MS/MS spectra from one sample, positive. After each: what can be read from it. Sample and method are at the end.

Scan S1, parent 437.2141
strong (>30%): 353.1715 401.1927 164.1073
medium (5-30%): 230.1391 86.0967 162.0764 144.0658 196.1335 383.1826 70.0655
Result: Ion C18H33N2O10+, likely [M+H]+ of C18H32N2O10; structure open. Confidence 0.81. Observed at 453 s.
Peak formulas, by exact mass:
401.1927 C18H29N2O8+ (loss of 2 H2O)
383.1826 C18H27N2O7+ (loss of 3 H2O)
353.1715 C17H25N2O6+ (loss of CH8O4)
230.1391 C11H20NO4+
196.1335 C11H18NO2+
164.1073 C10H14NO+
162.0764 C6H12NO4+
144.0658 C6H10NO3+
86.0967 C5H12N+
70.0655 C4H8N+

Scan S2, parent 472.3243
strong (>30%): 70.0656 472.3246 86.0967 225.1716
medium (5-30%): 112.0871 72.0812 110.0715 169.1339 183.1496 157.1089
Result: Ion C21H42N7O5+, likely [M+H]+ of C21H41N7O5; structure open. Confidence 0.82. Observed at 455 s.
Peak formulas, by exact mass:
472.3246 precursor
225.1716 C11H21N4O+
183.1496 C10H19N2O+
169.1339 C9H17N2O+
157.1089 C6H13N4O+
112.0871 C5H10N3+
110.0715 C5H8N3+
86.0967 C5H12N+
72.0812 C4H10N+
70.0656 C4H8N+

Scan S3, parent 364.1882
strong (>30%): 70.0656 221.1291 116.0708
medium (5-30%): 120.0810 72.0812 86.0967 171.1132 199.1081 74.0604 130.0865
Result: [M+H]+ of C18H25N3O5; a weak lead is Thr-Phe-Pro, CC(O)C(N)C(=O)NC(Cc1ccccc1)C(=O)N1CCCC1C(=O)O or something close to it. Class: Carboxylic acids and derivatives. Confidence 0.51. Observed at 466 s.
Peak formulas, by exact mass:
221.1291 C12H17N2O2+
199.1081 C9H15N2O3+
171.1132 C8H15N2O2+
130.0865 C6H12NO2+
120.0810 C8H10N+
116.0708 C5H10NO2+
86.0967 C5H12N+
74.0604 C3H8NO+
72.0812 C4H10N+
70.0656 C4H8N+
Chance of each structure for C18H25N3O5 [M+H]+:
Thr-Phe-Pro, CC(O)C(N)C(=O)NC(Cc1ccccc1)C(=O)N1CCCC1C(=O)O (0.41)
Pro-Thr-Phe, CC(O)C(NC(=O)C1CCCN1)C(=O)NC(Cc1ccccc1)C(=O)O (0.04)
Phe-Thr-Pro, CC(O)C(NC(=O)C(N)Cc1ccccc1)C(=O)N1CCCC1C(=O)O (0.03)
other (0.52)

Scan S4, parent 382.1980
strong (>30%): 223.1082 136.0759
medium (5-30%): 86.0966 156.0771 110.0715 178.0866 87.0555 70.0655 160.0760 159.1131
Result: [M+H]+ of C18H27N3O6; a weak lead is Ser-Tyr-Ile, CCC(C)C(NC(=O)C(Cc1ccc(O)cc1)NC(=O)C(N)CO)C(=O)O or something close to it. Confidence 0.51. Observed at 471 s.
Peak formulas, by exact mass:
223.1082 C11H15N2O3+
178.0866 C10H12NO2+
160.0760 C10H10NO+
159.1131 C7H15N2O2+
156.0771 C6H10N3O2+
136.0759 C8H10NO+
110.0715 C5H8N3+
87.0555 C3H7N2O+
86.0966 C5H12N+
70.0655 C4H8N+
Chance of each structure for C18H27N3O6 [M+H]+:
Ser-Tyr-Ile, CCC(C)C(NC(=O)C(Cc1ccc(O)cc1)NC(=O)C(N)CO)C(=O)O (0.17)
Ser-Tyr-Leu, CC(C)CC(NC(=O)C(Cc1ccc(O)cc1)NC(=O)C(N)CO)C(=O)O (0.13)
other (0.70)

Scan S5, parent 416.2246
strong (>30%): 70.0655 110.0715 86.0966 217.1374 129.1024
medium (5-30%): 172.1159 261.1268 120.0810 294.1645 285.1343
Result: Fragments with one fitting formula: 129.1024 C6H13N2O+, 120.0810 C8H10N+, 110.0715 C5H8N3+, 86.0966 C5H12N+, 70.0655 C4H8N+. Commonly read as 120.0810 (phenylalanine immonium), 110.0715 (histidine immonium), 86.0966 (leucine or isoleucine immonium), though other structures fit. Observed at 471 s.

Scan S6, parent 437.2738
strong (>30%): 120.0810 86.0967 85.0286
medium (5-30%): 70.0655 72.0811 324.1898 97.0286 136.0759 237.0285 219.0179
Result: Fragments with one fitting formula: 136.0759 C8H10NO+, 120.0810 C8H10N+, 97.0286 C5H5O2+, 86.0967 C5H12N+, 85.0286 C4H5O2+, 72.0811 C4H10N+, 70.0655 C4H8N+. Commonly read as 136.0759 (tyrosine immonium), 120.0810 (phenylalanine immonium), 86.0967 (leucine or isoleucine immonium), though other structures fit. Observed at 489 s.

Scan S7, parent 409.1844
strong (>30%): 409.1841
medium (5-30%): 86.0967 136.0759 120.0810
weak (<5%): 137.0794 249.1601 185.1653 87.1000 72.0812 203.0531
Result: Fragments with one fitting formula: 136.0759 C8H10NO+, 120.0810 C8H10N+, 86.0967 C5H12N+, 72.0812 C4H10N+. Commonly read as 136.0759 (tyrosine immonium), 120.0810 (phenylalanine immonium), 86.0967 (leucine or isoleucine immonium), though other structures fit. Observed at 493 s.

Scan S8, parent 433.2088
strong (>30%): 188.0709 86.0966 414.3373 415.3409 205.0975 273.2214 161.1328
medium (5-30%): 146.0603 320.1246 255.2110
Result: Ion C21H29N4O6+, likely [M+H]+ of C21H28N4O6; structure open. Class: Polypeptides. A better scan would help confirm this. Confidence 0.83. Observed at 493 s.
Peak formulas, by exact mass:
320.1246 C15H18N3O5+
273.2214 C19H29O+
255.2110 C19H27+
205.0975 C11H13N2O2+
188.0709 C11H10NO2+
161.1328 C12H17+
146.0603 C9H8NO+
86.0966 C5H12N+
Chance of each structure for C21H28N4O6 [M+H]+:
CCC(C)C(N)C(=O)NC(CC(=O)O)C(=O)NC(Cc1c[nH]c2ccccc12)C(=O)O (0.49)
other (0.51)

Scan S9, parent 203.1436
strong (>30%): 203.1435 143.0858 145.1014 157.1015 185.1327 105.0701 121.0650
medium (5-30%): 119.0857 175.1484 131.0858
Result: Precursor loses H2O to 185.1327, CO to 175.1484, C2H6O to 157.1015. Fragments with one fitting formula: 157.1015 C12H13+, 145.1014 C11H13+, 143.0858 C11H11+, 131.0858 C10H11+, 121.0650 C8H9O+, 119.0857 C9H11+, 105.0701 C8H9+. Observed at 498 s.

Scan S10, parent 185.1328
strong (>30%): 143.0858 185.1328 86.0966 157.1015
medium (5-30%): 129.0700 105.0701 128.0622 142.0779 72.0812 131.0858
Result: Precursor loses C2H4 to 157.1015, C3H6 to 143.0858, C4H8 to 129.0700. Fragments with one fitting formula: 157.1015 C12H13+, 143.0858 C11H11+, 131.0858 C10H11+, 129.0700 C10H9+, 105.0701 C8H9+. Observed at 499 s.

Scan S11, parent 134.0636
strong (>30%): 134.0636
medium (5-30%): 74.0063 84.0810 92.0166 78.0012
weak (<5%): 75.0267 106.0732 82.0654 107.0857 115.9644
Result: Ion C5H12NOS+, likely [M+H]+ of C5H11NOS; structure open. Confidence 0.78. Observed at 505 s.
Peak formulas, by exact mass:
134.0636 precursor
92.0166 C2H6NOS+ (loss of C3H6)
84.0810 C5H10N+ (loss of H2OS)
82.0654 C5H8N+ (loss of H4OS)
78.0012 CH4NOS+ (loss of C4H8)
75.0267 C3H7S+ (loss of C2H5NO)
74.0063 C2H4NS+ (loss of C3H8O)
Chance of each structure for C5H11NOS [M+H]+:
CC(C)CC(=N)SO (in silico) (0.18)
other (0.82)

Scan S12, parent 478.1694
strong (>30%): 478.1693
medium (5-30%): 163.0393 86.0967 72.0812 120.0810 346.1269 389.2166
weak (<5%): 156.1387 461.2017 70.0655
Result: Ion C23H28NO10+, likely [M+H]+ of C23H27NO10; structure open. A better scan would help confirm this. Confidence 0.79. Observed at 506 s.
Peak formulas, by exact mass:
478.1693 precursor
346.1269 C15H22O9+•
163.0393 C9H7O3+
156.1387 C9H18NO+
120.0810 C8H10N+
86.0967 C5H12N+
72.0812 C4H10N+
70.0655 C4H8N+
Chance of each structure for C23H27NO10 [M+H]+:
O=C(C=Cc1ccc(O)c(O)c1)NCCc1ccc(OC2OC(CO)C(O)C(O)C2O)c(O)c1 (in silico) (0.07)
O=C(C=Cc1ccc(O)c(OC2OC(CO)C(O)C(O)C2O)c1)NCCc1ccc(O)c(O)c1 (in silico) (0.05)
other (0.88)

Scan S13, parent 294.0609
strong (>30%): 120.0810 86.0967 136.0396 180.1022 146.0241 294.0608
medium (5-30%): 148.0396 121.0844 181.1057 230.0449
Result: Ion formula probably C13H12NO7+. A better scan would help confirm this. Observed at 508 s.

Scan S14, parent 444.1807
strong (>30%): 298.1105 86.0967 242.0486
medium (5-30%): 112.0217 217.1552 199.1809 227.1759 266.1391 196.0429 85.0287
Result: Ion formula probably C19H30N3O7S+. Confidence 0.50. Observed at 509 s.
Peak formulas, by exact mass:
298.1105 C14H20NO4S+
266.1391 C14H20NO4+
242.0486 C10H12NO4S+
227.1759 C12H23N2O2+
217.1552 C10H21N2O3+
199.1809 C11H23N2O+
196.0429 C9H10NO2S+
112.0217 C5H6NS+
86.0967 C5H12N+
85.0287 C4H5O2+

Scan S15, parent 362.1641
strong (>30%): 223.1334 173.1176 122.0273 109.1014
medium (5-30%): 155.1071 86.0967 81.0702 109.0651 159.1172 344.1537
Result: Ion formula probably C16H28NO6S+. Confidence 0.52. Observed at 511 s.
Peak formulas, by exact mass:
344.1537 C16H26NO5S+ (loss of H2O)
223.1334 C13H19O3+
173.1176 C9H17O3+
159.1172 C12H15+
155.1071 C9H15O2+
122.0273 C3H8NO2S+
109.1014 C8H13+
109.0651 C7H9O+
86.0967 C5H12N+
81.0702 C6H9+

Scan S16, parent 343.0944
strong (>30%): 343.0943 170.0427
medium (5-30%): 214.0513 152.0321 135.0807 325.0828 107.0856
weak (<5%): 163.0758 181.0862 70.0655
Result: Ion C12H20N2NaO6S+, likely [M+Na]+ of C12H20N2O6S; structure open. Confidence 0.78. Observed at 511 s.
Peak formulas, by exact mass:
343.0943 precursor
325.0828 C12H18N2NaO5S+ (loss of H2O)
214.0513 C7H13NNaO3S+
181.0862 C10H13O3+
170.0427 C5H9NNaO4+
163.0758 C10H11O2+
152.0321 C5H7NNaO3+
135.0807 C9H11O+
107.0856 C8H11+
70.0655 C4H8N+

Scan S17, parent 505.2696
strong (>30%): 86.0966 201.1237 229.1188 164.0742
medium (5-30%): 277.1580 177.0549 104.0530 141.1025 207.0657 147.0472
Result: Ion formula probably C22H41N4O7S+. Confidence 0.80. Observed at 517 s.
Peak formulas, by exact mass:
229.1188 C10H17N2O4+
201.1237 C9H17N2O3+
177.0549 C10H9O3+
164.0742 C6H14NO2S+
147.0472 C6H11O2S+
141.1025 C7H13N2O+
104.0530 C4H10NS+
86.0966 C5H12N+

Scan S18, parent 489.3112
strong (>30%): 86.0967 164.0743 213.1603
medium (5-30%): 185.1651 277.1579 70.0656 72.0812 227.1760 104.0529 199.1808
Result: Candidate ion formulas, none certain: C23H45N4O5S+ 0.20. Fragments with one fitting formula: 86.0967 C5H12N+, 72.0812 C4H10N+, 70.0656 C4H8N+. Commonly read as 86.0967 (leucine or isoleucine immonium), 70.0656 (proline immonium), though other structures fit. Observed at 518 s.

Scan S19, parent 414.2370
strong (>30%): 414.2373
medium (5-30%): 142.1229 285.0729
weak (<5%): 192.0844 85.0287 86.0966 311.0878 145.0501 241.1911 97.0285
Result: Fragments with one fitting formula: 142.1229 C8H16NO+, 97.0285 C5H5O2+, 86.0966 C5H12N+, 85.0287 C4H5O2+. Commonly read as 86.0966 (leucine or isoleucine immonium), though other structures fit. Observed at 519 s.

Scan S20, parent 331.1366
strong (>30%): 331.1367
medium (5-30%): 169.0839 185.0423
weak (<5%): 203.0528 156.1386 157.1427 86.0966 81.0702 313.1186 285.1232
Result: Precursor loses C6H10O5 to 169.0839. Fragments with one fitting formula: 156.1386 C9H18NO+, 86.0966 C5H12N+, 81.0702 C6H9+. Commonly read as 86.0966 (leucine or isoleucine immonium), though other structures fit. Observed at 520 s.

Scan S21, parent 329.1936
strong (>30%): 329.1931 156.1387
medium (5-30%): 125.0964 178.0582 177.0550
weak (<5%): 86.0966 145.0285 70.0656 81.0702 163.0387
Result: Fragments with one fitting formula: 156.1387 C9H18NO+, 125.0964 C8H13O+, 86.0966 C5H12N+, 81.0702 C6H9+, 70.0656 C4H8N+. Observed at 522 s.

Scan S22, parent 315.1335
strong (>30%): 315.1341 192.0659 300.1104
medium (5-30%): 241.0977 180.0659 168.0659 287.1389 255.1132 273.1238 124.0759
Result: Reads as metal adduct ion. Confidence 0.64. Observed at 523 s.

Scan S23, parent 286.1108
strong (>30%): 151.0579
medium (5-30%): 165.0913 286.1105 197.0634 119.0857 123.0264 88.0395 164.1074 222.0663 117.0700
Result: Ion formula probably C13H20NO4S+. Confidence 0.80. Observed at 524 s.
Peak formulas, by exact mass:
286.1105 precursor
197.0634 C10H13O2S+ (loss of C3H7NO2)
165.0913 C10H13O2+
164.1074 C10H14NO+
151.0579 C9H11S+
123.0264 C7H7S+
119.0857 C9H11+
117.0700 C9H9+
88.0395 C3H6NO2+

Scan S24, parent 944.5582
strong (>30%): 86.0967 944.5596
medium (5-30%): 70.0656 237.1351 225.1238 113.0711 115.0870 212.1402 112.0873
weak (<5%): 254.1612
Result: Fragments with one fitting formula: 115.0870 C5H11N2O+, 113.0711 C5H9N2O+, 86.0967 C5H12N+, 70.0656 C4H8N+. Commonly read as 86.0967 (leucine or isoleucine immonium), 70.0656 (proline immonium), though other structures fit. Observed at 532 s.

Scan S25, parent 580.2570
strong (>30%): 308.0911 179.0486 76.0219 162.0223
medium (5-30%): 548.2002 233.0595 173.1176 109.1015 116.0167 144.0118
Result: Candidate ion formulas, none certain: C29H42NO9S+ 0.43. Fragments with one fitting formula: 173.1176 C9H17O3+, 109.1015 C8H13+. Observed at 532 s.

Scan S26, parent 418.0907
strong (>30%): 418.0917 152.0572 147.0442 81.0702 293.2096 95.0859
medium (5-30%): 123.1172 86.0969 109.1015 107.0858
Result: Fragments with one fitting formula: 123.1172 C9H15+, 109.1015 C8H13+, 107.0858 C8H11+, 95.0859 C7H11+, 86.0969 C5H12N+, 81.0702 C6H9+. Observed at 533 s.

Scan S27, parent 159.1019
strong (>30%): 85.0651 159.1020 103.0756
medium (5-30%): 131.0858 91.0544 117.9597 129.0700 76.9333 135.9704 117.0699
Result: Ion C8H15O3+, likely [M+H]+ of C8H14O3; structure open. Confidence 0.79. Observed at 537 s.
Peak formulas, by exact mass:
159.1020 precursor
103.0756 C5H11O2+ (loss of C3H4O)
91.0544 C7H7+ (loss of CH8O3)
85.0651 C5H9O+ (loss of C3H6O2)
Chance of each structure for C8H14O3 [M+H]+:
oxolan-2-ylmethyl propanoate, CCC(=O)OCC1CCCO1 (0.41)
3-oxopropyl 3-methylbutanoate, CC(C)CC(=O)OCCC=O (0.04)
other (0.55)

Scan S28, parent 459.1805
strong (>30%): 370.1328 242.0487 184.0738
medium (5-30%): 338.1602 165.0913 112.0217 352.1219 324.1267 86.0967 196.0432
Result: Candidate ion formulas, none certain: C20H31N2O8S+ 0.13. Fragments with one fitting formula: 86.0967 C5H12N+. Observed at 538 s.

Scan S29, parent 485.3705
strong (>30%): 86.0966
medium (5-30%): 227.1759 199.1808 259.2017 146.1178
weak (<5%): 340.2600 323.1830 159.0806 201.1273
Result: [M+H]+ of C25H48N4O5; a weak lead is COC(=O)C(CC(C)C)NC(=O)C(CC(C)C)NC(=O)C(CC(C)C)NC(=O)C(N)CC(C)C or something close to it. Confidence 0.51. Observed at 539 s.
Peak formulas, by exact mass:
340.2600 C18H34N3O3+
259.2017 C13H27N2O3+
227.1759 C12H23N2O2+
199.1808 C11H23N2O+
146.1178 C7H16NO2+
86.0966 C5H12N+
Chance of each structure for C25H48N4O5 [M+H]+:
COC(=O)C(CC(C)C)NC(=O)C(CC(C)C)NC(=O)C(CC(C)C)NC(=O)C(N)CC(C)C (0.34)
other (0.66)

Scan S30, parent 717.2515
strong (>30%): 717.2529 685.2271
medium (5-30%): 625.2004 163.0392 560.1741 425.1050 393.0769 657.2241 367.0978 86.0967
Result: Precursor loses CH4O to 685.2271. Fragments with one fitting formula: 86.0967 C5H12N+. Observed at 541 s.

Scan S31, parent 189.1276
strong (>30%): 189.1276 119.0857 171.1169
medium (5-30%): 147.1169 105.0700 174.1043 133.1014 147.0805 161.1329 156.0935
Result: Precursor loses H2O to 171.1169, CO to 161.1329, C2H2O to 147.1169, C3H6 to 147.0805. Fragments with one fitting formula: 171.1169 C13H15+, 161.1329 C12H17+, 147.1169 C11H15+, 133.1014 C10H13+, 119.0857 C9H11+, 105.0700 C8H9+. Observed at 546 s.

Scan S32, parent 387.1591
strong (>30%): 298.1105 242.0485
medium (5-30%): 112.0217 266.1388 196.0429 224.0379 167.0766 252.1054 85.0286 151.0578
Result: Candidate ion formulas, none certain: C17H27N2O6S+ 0.37. Fragments with one fitting formula: 85.0286 C4H5O2+. Observed at 547 s.

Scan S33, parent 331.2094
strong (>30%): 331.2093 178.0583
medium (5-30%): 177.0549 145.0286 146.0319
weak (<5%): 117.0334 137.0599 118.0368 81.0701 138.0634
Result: Fragments with one fitting formula: 81.0701 C6H9+. Observed at 549 s.

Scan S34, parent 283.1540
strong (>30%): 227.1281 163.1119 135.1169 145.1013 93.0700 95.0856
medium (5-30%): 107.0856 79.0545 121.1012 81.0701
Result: Ion C15H23O5+, likely [M+H]+ of C15H22O5; structure open. Confidence 0.81. Observed at 553 s.
Peak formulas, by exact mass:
227.1281 C12H19O4+ (loss of C3H4O)
163.1119 C11H15O+
145.1013 C11H13+
135.1169 C10H15+
121.1012 C9H13+
107.0856 C8H11+
95.0856 C7H11+
93.0700 C7H9+
81.0701 C6H9+
79.0545 C6H7+

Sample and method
Sample origin: Solanum lycopersicum
Instrument: Q Exactive
Extract: methanol-water (1:1)
Method: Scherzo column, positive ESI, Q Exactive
Material: Seed
Study: Tomato Endophyte Positive Mode
